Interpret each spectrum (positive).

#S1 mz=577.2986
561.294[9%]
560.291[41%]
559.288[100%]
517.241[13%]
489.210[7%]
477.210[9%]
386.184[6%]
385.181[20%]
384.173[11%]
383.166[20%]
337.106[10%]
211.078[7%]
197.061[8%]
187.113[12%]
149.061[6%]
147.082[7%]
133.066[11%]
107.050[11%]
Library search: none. Formula candidates: C38H41O5+, score 0.58. If C38H41O5+: assigned ions: 559.288 C38H39O4+, 517.241 C35H33O4+, 489.210 C33H29O4+, 477.210 C32H29O4+, 385.181 C26H25O3+, 383.166 C26H23O3+, 337.106 C20H17O5+, 211.078 C14H11O2+, 197.061 C13H9O2+, 187.113 C13H15O+, 149.061 C9H9O2+, 147.082 C10H11O+, 133.066 C9H9O+, 107.050 C7H7O+. Precursor loses H2O to 559.288. Retention 6.5 min.

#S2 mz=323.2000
211.074[5%] C7H16O5P+
155.012[15%]
138.005[3%]
137.001[100%] C3H6O4P+
109.005[12%] C2H6O3P+
Likely formula C15H31O5P ([M+H]+, ion C15H32O5P+). Class: Organic phosphonic acids and derivatives. Confidence 0.79. Retention 6.5 min.
Possible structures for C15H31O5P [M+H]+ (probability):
butyl 3-dibutoxyphosphorylpropanoate, CCCCOC(=O)CCP(=O)(OCCCC)OCCCC, p=49%
other, p=51%

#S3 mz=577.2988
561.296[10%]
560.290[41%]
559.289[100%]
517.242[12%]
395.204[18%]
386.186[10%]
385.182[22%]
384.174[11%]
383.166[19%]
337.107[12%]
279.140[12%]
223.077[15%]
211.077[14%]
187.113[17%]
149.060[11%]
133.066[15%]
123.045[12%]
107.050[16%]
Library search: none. Formula candidates: C38H41O5+, score 0.53. If C38H41O5+: main product ions: 559.289 C38H39O4+, 517.242 C35H33O4+, 395.204 C28H27O2+, 385.182 C26H25O3+, 383.166 C26H23O3+, 337.107 C20H17O5+, 279.140 C19H19O2+, 223.077 C15H11O2+, 211.077 C14H11O2+, 187.113 C13H15O+, 149.060 C9H9O2+, 133.066 C9H9O+, 123.045 C7H7O2+, 107.050 C7H7O+. Precursor loses H2O to 559.289. Retention 6.5 min.

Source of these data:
Species: Homo sapiens
MS platform: maXis
Preparation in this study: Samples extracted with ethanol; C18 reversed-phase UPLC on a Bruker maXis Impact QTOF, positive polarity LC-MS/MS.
Sample: clinical group: healthy late preterm infant; material: oral cavity swab; method: C18 RP-UPLC maXis Impact positive mode
